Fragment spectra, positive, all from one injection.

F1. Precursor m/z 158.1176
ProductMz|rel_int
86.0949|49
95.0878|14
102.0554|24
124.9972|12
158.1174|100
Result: Best ion formula, uncertain: C8H16NO2+. This scan alone may not settle the call. Retention 2.6 min.

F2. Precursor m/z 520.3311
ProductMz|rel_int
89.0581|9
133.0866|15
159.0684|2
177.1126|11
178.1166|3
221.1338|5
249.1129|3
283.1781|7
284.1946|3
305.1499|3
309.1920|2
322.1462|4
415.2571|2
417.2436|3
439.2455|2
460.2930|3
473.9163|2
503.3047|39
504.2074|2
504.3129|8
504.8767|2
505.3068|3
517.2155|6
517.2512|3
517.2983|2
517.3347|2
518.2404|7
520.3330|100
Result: Likely undecaethylene glycol, OCCOCCOCCOCCOCCOCCOCCOCCOCCOCCOCCO (C22H46O12, [M+NH4]+). Confidence 0.83. Retention 2.7 min.
Peak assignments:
  520.3330: precursor
  503.3047: C22H47O12+ loss of NH3
  249.1129: C14H17O4+
  221.1338: C17H17+
  177.1126: C8H17O4+ from *CCOCCOCCOCCO
  133.0866: C6H13O3+ from *CCOCCOCCO
Structure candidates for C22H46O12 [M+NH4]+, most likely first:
  0.83 undecaethylene glycol, OCCOCCOCCOCCOCCOCCOCCOCCOCCOCCOCCO
  0.17 none of these

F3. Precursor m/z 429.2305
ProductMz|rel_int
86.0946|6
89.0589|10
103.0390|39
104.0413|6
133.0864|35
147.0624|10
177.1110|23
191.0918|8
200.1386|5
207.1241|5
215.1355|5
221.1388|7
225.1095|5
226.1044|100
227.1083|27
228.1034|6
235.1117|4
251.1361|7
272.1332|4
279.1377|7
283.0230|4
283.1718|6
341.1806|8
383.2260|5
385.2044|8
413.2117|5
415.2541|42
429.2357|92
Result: Best ion formula, uncertain: C18H37O11+. This scan alone may not settle the call. Confidence 0.82. Retention 2.6 min.
Peak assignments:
  429.2357: precursor
  385.2044: C16H33O10+ loss of C2H4O
  383.2260: C17H35O9+ loss of CH2O2
  341.1806: C14H29O9+ loss of C4H8O2
  235.1117: C17H15O+
  221.1388: C10H21O5+
  191.0918: C8H15O5+
  177.1110: C8H17O4+
  133.0864: C6H13O3+
  103.0390: C4H7O3+
  89.0589: C4H9O2+

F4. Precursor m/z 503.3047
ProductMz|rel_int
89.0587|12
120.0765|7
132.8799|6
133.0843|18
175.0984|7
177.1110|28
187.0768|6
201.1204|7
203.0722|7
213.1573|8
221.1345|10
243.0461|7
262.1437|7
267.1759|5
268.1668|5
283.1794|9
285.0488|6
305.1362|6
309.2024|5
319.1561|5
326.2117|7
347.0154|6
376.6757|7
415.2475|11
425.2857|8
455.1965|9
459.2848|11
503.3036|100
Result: Likely undecaethylene glycol, OCCOCCOCCOCCOCCOCCOCCOCCOCCOCCOCCO (C22H46O12, [M+H]+). Retention 2.5 min.

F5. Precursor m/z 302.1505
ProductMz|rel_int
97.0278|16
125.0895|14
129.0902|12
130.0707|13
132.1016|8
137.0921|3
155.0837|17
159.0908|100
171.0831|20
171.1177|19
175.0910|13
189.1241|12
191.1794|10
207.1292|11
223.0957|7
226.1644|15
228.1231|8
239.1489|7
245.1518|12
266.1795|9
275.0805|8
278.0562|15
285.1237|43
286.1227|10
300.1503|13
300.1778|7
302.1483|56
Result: Ion C16H20N3O3+, likely [M+H]+ of C16H19N3O3; structure open. This scan alone may not settle the call. Confidence 0.83. Retention 2.5 min.
Peak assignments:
  302.1483: precursor
  285.1237: C16H17N2O3+ loss of NH3
  171.1177: C13H15+
  159.0908: C10H11N2+
  132.1016: C6H14NO2+
  129.0902: C7H13O2+
  97.0278: C5H5O2+
Structure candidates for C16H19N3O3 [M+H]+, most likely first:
  0.15 trp-pro, NC(Cc1c[nH]c2ccccc12)C(=O)N1CCCC1C(=O)O
  0.85 none of these

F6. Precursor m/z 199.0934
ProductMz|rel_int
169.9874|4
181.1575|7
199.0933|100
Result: The ion is C8H16NaO4+. Another ion of the same compound would help confirm this. Retention 2.5 min.

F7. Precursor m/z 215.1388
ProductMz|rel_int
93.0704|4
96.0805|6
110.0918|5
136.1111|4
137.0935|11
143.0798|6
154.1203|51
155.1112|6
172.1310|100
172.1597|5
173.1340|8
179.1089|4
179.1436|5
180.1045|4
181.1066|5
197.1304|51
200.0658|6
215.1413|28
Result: The ion is C10H19N2O3+. This scan alone may not settle the call. Much of the strong signal is not assigned to this ion. Retention 2.6 min.

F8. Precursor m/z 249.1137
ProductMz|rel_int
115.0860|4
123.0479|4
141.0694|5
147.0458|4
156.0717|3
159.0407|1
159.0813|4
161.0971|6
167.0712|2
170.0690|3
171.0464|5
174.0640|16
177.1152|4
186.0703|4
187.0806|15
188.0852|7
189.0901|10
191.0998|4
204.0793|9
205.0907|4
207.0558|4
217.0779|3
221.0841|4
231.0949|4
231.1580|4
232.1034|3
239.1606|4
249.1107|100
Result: The ion is C14H17O4+. This scan alone may not settle the call. Retention 2.7 min.

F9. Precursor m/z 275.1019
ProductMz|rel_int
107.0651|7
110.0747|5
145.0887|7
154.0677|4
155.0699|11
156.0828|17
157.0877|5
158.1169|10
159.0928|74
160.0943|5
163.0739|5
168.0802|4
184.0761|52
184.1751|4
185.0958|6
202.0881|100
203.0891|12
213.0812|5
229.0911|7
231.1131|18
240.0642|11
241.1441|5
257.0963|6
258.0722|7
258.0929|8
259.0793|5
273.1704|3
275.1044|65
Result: Precursor loses H2O + NH3 to 240.0642, CO2 to 231.1131. Formula: undetermined. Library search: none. Retention 2.4 min.

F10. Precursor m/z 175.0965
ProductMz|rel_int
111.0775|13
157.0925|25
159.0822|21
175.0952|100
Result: Ion C8H15O4+, likely [M+H]+ of C8H14O4; structure open. Retention 2.7 min.

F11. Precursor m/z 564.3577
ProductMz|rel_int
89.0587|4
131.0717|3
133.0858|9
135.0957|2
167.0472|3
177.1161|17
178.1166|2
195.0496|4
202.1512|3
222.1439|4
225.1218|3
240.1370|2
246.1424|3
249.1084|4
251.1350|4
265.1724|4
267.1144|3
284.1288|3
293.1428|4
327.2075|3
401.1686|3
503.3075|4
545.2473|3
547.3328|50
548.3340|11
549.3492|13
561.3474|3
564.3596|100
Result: Likely dodecaethylene glycol, OCCOCCOCCOCCOCCOCCOCCOCCOCCOCCOCCOCCO (C24H50O13, [M+NH4]+). This scan alone may not settle the call. Confidence 0.78. Retention 2.7 min.
Peak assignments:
  564.3596: precursor
  547.3328: C24H51O13+ loss of NH3
  503.3075: C22H47O12+ from *OCCOCCOCCOCCOCCOCCOCCOCCOCCOCCOCCO
  284.1288: C17H18NO3+
  240.1370: C16H18NO+
  195.0496: C6H11O7+
  133.0858: C6H13O3+ from *CCOCCOCCO
  89.0587: C4H9O2+ from *CCOCCO
Structure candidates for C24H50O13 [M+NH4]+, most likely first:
  0.78 dodecaethylene glycol, OCCOCCOCCOCCOCCOCCOCCOCCOCCOCCOCCOCCO
  0.04 COC(COCCOCCOCCOCCOCCOCCOCCOCCOCCOCCO)OC
  0.18 none of these

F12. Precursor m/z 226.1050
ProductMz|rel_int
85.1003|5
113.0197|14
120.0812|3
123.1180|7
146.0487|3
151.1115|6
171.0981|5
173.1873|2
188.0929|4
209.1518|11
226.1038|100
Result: Fragments with one fitting formula: 85.1003 C6H13+. Formula: undetermined. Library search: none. Retention 2.6 min.

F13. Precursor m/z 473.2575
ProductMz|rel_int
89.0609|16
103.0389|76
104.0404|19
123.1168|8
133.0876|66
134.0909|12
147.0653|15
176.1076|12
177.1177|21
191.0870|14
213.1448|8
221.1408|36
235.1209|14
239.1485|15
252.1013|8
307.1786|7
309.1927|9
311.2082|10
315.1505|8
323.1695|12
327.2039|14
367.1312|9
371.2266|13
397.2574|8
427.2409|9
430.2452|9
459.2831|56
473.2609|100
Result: Best ion formula, uncertain: C20H41O12+. Retention 2.7 min.

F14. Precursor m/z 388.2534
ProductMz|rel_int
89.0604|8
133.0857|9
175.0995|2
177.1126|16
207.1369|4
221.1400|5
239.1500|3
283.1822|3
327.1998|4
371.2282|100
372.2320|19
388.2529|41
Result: Likely Octaethylene glycol, OCCOCCOCCOCCOCCOCCOCCOCCO (C16H34O9, [M+NH4]+). Confidence 0.87. Retention 2.4 min.
Peak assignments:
  388.2529: precursor
  371.2282: C16H35O9+ loss of NH3
  207.1369: C13H19O2+
  177.1126: C8H17O4+ from *CCOCCOCCOCCO
  133.0857: C6H13O3+ from *CCOCCOCCO
  89.0604: C4H9O2+ from *CCOCCO
Structure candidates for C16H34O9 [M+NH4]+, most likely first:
  0.87 Octaethylene glycol, OCCOCCOCCOCCOCCOCCOCCOCCO
  0.13 none of these

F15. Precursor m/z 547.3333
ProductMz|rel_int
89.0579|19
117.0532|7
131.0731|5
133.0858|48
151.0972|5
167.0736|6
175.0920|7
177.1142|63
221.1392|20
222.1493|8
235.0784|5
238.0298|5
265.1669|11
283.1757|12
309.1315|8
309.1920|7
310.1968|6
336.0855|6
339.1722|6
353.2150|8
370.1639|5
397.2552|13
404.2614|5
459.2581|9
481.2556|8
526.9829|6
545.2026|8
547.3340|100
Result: Best ion formula, uncertain: C24H51O13+. Retention 2.7 min.

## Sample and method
Species: Homo sapiens
Mass spectrometer: maXis
Preparation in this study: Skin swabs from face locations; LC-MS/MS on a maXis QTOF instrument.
Sample: treatment: Colgate facial cleanser; time: day 14, 0 hours after use; material: facial skin swab
Dataset: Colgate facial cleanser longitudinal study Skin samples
Tags: Facial cleanser, skin, temporal
Repository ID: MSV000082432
